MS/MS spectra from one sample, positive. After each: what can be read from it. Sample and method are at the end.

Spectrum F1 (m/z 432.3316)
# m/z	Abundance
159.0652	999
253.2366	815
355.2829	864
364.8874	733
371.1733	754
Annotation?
Composition C23H46NO6+; not identified further. This scan alone may not settle the call. tR 24.5 min. CE 30.

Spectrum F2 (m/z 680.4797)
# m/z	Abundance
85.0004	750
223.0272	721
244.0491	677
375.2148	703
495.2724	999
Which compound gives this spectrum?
Best ion formula, uncertain: C42H67NO4P+. This scan alone may not settle the call. Some main peaks are unassigned, so the spectrum may be mixed. tR 24.5 min. CE 30.

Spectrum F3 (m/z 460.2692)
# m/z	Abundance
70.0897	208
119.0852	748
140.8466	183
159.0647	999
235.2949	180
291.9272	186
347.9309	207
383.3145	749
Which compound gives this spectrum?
Fragments with one fitting formula: 159.0647 C7H11O4+, 119.0852 C9H11+. No confident formula. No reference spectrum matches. The spectrum may be mixed. tR 24.5 min. CE 30.

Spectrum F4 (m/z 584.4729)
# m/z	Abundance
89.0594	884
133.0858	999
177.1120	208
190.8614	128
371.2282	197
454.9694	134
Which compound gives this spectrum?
[M+NH4]+ of C30H62O9; a weak lead is CCCCCCCCCCCCCCOCCOCCOCCOCCOCCOCCOCCOCCO or something close to it. Class: Organooxygen compounds. Confidence 0.60. tR 24.5 min. CE 30.
Peak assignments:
- 177.1120 C8H17O4+
- 133.0858 C6H13O3+
- 89.0594 C4H9O2+
Ranked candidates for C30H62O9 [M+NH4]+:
- CCCCCCCCCCCCCCOCCOCCOCCOCCOCCOCCOCCOCCO (60%)
- none of these (40%)

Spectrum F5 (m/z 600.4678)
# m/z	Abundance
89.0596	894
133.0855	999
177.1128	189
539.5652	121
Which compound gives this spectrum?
[M+NH4]+ of C30H62O10; probably Polidocanol, CCCCCCCCCCCCOCCOCCOCCOCCOCCOCCOCCOCCOCCO or a near isomer. Confidence 0.82. tR 24.5 min. CE 30.
Peak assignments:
- 133.0855 C6H13O3+
- 89.0596 C4H9O2+
Ranked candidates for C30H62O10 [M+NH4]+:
- Polidocanol, CCCCCCCCCCCCOCCOCCOCCOCCOCCOCCOCCOCCOCCO (82%)
- none of these (18%)

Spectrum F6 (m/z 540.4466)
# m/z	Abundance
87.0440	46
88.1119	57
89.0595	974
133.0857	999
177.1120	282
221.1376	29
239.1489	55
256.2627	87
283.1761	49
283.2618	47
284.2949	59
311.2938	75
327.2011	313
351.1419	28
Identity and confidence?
[M+NH4]+ of C28H58O8; a weak lead is CCCCCCCCCCCCCCOCCOCCOCCOCCOCCOCCOCCO or something close to it. Class: Organooxygen compounds. Confidence 0.59. tR 24.5 min. CE 30.
Peak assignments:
- 327.2011 C14H31O8+
- 284.2949 C18H38NO+
- 283.2618 C18H35O2+
- 256.2627 C16H34NO+
- 239.1489 C10H23O6+
- 87.0440 C4H7O2+
Ranked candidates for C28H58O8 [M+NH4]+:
- CCCCCCCCCCCCCCOCCOCCOCCOCCOCCOCCOCCO (59%)
- none of these (41%)

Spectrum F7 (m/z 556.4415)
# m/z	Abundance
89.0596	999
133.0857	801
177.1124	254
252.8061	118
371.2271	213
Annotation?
[M+NH4]+ of C28H58O9; probably Octaethylene glycol monododecyl ether, CCCCCCCCCCCCOCCOCCOCCOCCOCCOCCOCCOCCO or a near isomer. Confidence 0.75. tR 24.5 min. CE 30.
Peak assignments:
- 371.2271 C16H35O9+ (loss of C12H27N)
- 177.1124 C8H17O4+
- 133.0857 C6H13O3+
- 89.0596 C4H9O2+
Ranked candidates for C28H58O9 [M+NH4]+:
- Octaethylene glycol monododecyl ether, CCCCCCCCCCCCOCCOCCOCCOCCOCCOCCOCCOCCO (75%)
- none of these (25%)

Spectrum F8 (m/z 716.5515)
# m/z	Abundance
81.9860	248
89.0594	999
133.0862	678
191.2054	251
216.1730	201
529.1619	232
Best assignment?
Best ion formula, uncertain: C36H78NO12+. Confidence 0.63. tR 24.5 min. CE 30.
Peak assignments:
- 133.0862 C6H13O3+
- 89.0594 C4H9O2+

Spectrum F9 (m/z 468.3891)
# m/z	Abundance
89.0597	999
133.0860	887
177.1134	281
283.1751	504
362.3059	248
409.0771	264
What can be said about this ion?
Likely formula C24H50O7 ([M+NH4]+, ion C24H54NO7+). Class: Organooxygen compounds. Confidence 0.88. tR 24.5 min. CE 30.
Peak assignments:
- 283.1751 C12H27O7+ (loss of C12H27N)
Ranked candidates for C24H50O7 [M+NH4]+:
- Hexaethylene glycol monododecyl ether, CCCCCCCCCCCCOCCOCCOCCOCCOCCOCCO (15%)
- CCCCCCCCCCC(C)OCCOCCOCCOCCOCCOCCO (in silico) (5%)
- CCCCCCCC(CCCC)OCCOCCOCCOCCOCCOCCO (4%)
- none of these (76%)

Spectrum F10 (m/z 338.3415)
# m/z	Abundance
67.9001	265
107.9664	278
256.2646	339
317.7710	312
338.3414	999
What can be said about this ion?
Best ion formula, uncertain: C22H44NO+. This scan alone may not settle the call. tR 24.5 min. CE 30.

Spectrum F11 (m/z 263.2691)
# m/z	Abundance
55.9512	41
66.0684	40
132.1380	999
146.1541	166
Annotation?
Best ion formula, uncertain: C14H35N2O2+. This scan alone may not settle the call. Confidence 0.72. tR 24.5 min. CE 30.
Peak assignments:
- 146.1541 C8H20NO+ (loss of C6H15NO)
- 132.1380 C7H18NO+ (loss of C7H17NO)

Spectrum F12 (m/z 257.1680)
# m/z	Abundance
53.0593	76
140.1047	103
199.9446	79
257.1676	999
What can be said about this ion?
Best ion formula, uncertain: C13H25N2OS+. This scan alone may not settle the call. tR 24.5 min. CE 30.

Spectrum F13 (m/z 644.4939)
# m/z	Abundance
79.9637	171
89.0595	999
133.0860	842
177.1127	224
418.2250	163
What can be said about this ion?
[M+NH4]+ of C32H66O11; probably CCCCCCCCCCCCOCCOCCOCCOCCOCCOCCOCCOCCOCCOCCO or a near isomer. Class: Organooxygen compounds. Confidence 0.71. tR 24.5 min. CE 30.
Peak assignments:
- 177.1127 C8H17O4+
- 133.0860 C6H13O3+
- 89.0595 C4H9O2+
Ranked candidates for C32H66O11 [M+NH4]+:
- CCCCCCCCCCCCOCCOCCOCCOCCOCCOCCOCCOCCOCCOCCO (71%)
- CCCCCCCOCCOCCOCCOCCOCCOCCOCCOCCOCCOCCOCCCCC (4%)
- none of these (25%)

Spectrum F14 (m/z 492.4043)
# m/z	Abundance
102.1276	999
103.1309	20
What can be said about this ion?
Best ion formula, uncertain: C30H54NO4+. This scan alone may not settle the call. Confidence 0.80. tR 24.5 min. CE 30.
Peak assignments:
- 102.1276 C6H16N+

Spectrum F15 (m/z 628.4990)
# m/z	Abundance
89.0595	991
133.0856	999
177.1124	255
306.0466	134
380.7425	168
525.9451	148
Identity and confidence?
[M+NH4]+ of C32H66O10; a weak lead is CCCCCCCCCCCCCCOCCOCCOCCOCCOCCOCCOCCOCCOCCO or something close to it. Confidence 0.64. tR 24.5 min. CE 30.
Peak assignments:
- 177.1124 C8H17O4+
- 133.0856 C6H13O3+
- 89.0595 C4H9O2+
Ranked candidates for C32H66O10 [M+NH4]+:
- CCCCCCCCCCCCCCOCCOCCOCCOCCOCCOCCOCCOCCOCCO (64%)
- none of these (36%)

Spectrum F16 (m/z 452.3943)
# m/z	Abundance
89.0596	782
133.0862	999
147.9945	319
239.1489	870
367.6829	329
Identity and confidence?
[M+NH4]+ of C24H50O6; a weak lead is CCCCCCCCCCCCCCOCCOCCOCCOCCOCCO or something close to it. Confidence 0.51. tR 24.5 min. CE 30.
Peak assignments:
- 239.1489 C10H23O6+
Ranked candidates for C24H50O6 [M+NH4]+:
- CCCCCCCCCCCCCCOCCOCCOCCOCCOCCO (37%)
- none of these (63%)

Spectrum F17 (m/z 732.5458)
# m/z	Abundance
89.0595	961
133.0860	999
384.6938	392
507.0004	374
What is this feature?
[M+NH4]+ of C36H74O13; a weak lead is CCCCCCCCCCCCOCCOCCOCCOCCOCCOCCOCCOCCOCCOCCOCCOCCO or something close to it. Confidence 0.51. tR 24.5 min. CE 30.
Peak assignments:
- 133.0860 C6H13O3+
- 89.0595 C4H9O2+
Ranked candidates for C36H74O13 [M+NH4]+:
- CCCCCCCCCCCCOCCOCCOCCOCCOCCOCCOCCOCCOCCOCCOCCOCCO (37%)
- CCCCCCOCCOCCOCCOCCOCCOCCOCCOCCOCCOCCOCCOCCOCCCCCC (4%)
- none of these (59%)

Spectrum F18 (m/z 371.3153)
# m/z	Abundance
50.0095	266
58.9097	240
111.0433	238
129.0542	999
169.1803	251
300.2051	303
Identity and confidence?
Best ion formula, uncertain: C22H43O4+. Confidence 0.51. tR 24.5 min. CE 30.
Peak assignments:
- 129.0542 C6H9O3+
- 111.0433 C6H7O2+

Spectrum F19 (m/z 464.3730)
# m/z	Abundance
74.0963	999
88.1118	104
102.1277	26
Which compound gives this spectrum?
Best ion formula, uncertain: C28H50NO4+. Confidence 0.75. tR 24.5 min. CE 30.
Peak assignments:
- 88.1118 C5H14N+
- 74.0963 C4H12N+

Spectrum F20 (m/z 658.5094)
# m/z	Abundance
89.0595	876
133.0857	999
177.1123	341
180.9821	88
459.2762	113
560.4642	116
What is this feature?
Likely formula C33H68O11 ([M+NH4]+, ion C33H72NO11+). Class: Organooxygen compounds. Confidence 0.78. tR 24.5 min. CE 30.
Peak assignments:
- 177.1123 C8H17O4+
- 133.0857 C6H13O3+
- 89.0595 C4H9O2+
Ranked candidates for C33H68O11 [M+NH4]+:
- C13-Alcohol-10-ethoxylate, CCCCCCCCCCCCCOCCOCCOCCOCCOCCOCCOCCOCCOCCOCCO (23%)
- CCCCCCCCCCCC(C)OCCOCCOCCOCCOCCOCCOCCOCCOCCOCCO (20%)
- CC(C)CCCCCCCCCCOCCOCCOCCOCCOCCOCCOCCOCCOCCOCCO (5%)
- none of these (52%)

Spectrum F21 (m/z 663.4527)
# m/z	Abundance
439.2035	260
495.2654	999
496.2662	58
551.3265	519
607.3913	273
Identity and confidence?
[M+H]+ of C42H63O4P, probably Tris(2,4-di-tert-butylphenyl)phosphate, CC(C)(C)c1ccc(OP(=O)(Oc2ccc(C(C)(C)C)cc2C(C)(C)C)Oc2ccc(C(C)(C)C)cc2C(C)(C)C)c(C(C)(C)C)c1. Class: Organic phosphoric acids and derivatives. Confidence 0.80. tR 24.5 min. CE 30.
Peak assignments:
- 607.3913 C38H56O4P+ (loss of C4H8)
- 551.3265 C34H48O4P+ (loss of C8H16)
- 495.2654 C30H40O4P+ (loss of C12H24)
- 439.2035 C26H32O4P+
Ranked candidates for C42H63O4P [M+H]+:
- Tris(2,4-di-tert-butylphenyl)phosphate, CC(C)(C)c1ccc(OP(=O)(Oc2ccc(C(C)(C)C)cc2C(C)(C)C)Oc2ccc(C(C)(C)C)cc2C(C)(C)C)c(C(C)(C)C)c1 (80%)
- tris(3,5-ditert-butylphenyl) phosphate, CC(C)(C)c1cc(OP(=O)(Oc2cc(C(C)(C)C)cc(C(C)(C)C)c2)Oc2cc(C(C)(C)C)cc(C(C)(C)C)c2)cc(C(C)(C)C)c1 (4%)
- none of these (16%)

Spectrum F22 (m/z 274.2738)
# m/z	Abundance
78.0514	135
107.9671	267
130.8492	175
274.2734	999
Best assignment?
Best ion formula, uncertain: C16H36NO2+. tR 24.5 min. CE 30.

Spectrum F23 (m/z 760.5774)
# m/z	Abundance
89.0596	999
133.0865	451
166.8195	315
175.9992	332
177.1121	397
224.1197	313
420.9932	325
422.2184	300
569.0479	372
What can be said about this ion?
Best ion formula, uncertain: C38H82NO13+. Confidence 0.63. tR 24.5 min. CE 30.
Peak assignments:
- 224.1197 C16H16O+•
- 177.1121 C8H17O4+
- 133.0865 C6H13O3+
- 89.0596 C4H9O2+
Ranked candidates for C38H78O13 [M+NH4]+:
- CCCCCCCCCCCCCCOCCOCCOCCOCCOCCOCCOCCOCCOCCOCCOCCOCCO (20%)
- CCCCCCCCOCCOCCOCCOCCOCCOCCOCCOCCOCCOCCOCCOCCOCCCCCC (4%)
- CCCCCCCOCCOCCOCCOCCOCCOCCOCCOCCOCCOCCOCCOCCOCCCCCCC (3%)
- none of these (73%)

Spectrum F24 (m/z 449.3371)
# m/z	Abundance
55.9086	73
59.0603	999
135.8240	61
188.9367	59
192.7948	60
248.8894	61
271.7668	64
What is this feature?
Best ion formula, uncertain: C26H45N2O4+. Confidence 0.51. tR 24.5 min. CE 30.
Peak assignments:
- 59.0603 C2H7N2+
Ranked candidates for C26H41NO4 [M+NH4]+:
- CC(CCC(=O)NCC(=O)O)C1CCC2C3CC=C4CC(O)CCC4(C)C3CCC12C (11%)
- none of these (89%)

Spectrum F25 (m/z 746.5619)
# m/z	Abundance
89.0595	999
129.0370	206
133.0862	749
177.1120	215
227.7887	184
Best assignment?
[M+NH4]+ of C37H76O13; a weak lead is CCCCCCCCCCCCCOCCOCCOCCOCCOCCOCCOCCOCCOCCOCCOCCOCCO or something close to it. Confidence 0.51. tR 24.5 min. CE 30.
Peak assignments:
- 177.1120 C8H17O4+
- 133.0862 C6H13O3+
- 89.0595 C4H9O2+
Ranked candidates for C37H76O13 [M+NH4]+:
- CCCCCCCCCCCCCOCCOCCOCCOCCOCCOCCOCCOCCOCCOCCOCCOCCO (28%)
- none of these (72%)

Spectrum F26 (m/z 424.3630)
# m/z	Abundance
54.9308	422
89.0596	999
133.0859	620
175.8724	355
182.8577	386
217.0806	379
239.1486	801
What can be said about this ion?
[M+NH4]+ of C22H46O6; a weak lead is Laureth-5, CCCCCCCCCCCCOCCOCCOCCOCCOCCO or something close to it. Class: Organooxygen compounds. Confidence 0.66. tR 24.5 min. CE 30.
Peak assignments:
- 239.1486 C10H23O6+ (loss of C12H27N)
Ranked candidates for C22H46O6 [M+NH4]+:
- Laureth-5, CCCCCCCCCCCCOCCOCCOCCOCCOCCO (66%)
- CCCCCCCCCCC(C)OCCOCCOCCOCCOCCO (6%)
- none of these (28%)

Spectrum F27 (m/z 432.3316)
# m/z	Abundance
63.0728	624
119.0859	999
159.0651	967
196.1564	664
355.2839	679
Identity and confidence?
Best ion formula, uncertain: C23H46NO6+. tR 24.5 min. CE 30.
Peak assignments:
- 355.2839 C21H39O4+ (loss of C2H7NO2)
- 159.0651 C7H11O4+
- 119.0859 C9H11+

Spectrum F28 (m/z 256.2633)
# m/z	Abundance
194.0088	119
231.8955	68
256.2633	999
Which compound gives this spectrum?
Best ion formula, uncertain: C16H34NO+. May be an in-source fragment. tR 24.6 min. CE 30.

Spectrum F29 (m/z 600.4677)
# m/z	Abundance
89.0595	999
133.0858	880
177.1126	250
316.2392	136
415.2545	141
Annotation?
[M+NH4]+ of C30H62O10; probably Polidocanol, CCCCCCCCCCCCOCCOCCOCCOCCOCCOCCOCCOCCOCCO or a near isomer. Confidence 0.72. tR 24.6 min. CE 30.
Peak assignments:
- 316.2392 C21H32O2+•
- 177.1126 C8H17O4+
- 133.0858 C6H13O3+
- 89.0595 C4H9O2+
Ranked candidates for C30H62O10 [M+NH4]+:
- Polidocanol, CCCCCCCCCCCCOCCOCCOCCOCCOCCOCCOCCOCCOCCO (72%)
- none of these (28%)

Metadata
Organism: Caenorhabditis elegans
Acquired on: Thermo Orbitrap ID-X Tribrid
Study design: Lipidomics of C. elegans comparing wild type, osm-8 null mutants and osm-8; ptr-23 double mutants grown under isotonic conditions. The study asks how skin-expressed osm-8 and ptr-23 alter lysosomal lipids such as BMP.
This injection: method: positive mode lipidomics, C18; material: whole worms (day 1 adults); time: day 1 adult; genotype: wild type; medium: NGM plates with OP50, 51 mM NaCl
Project: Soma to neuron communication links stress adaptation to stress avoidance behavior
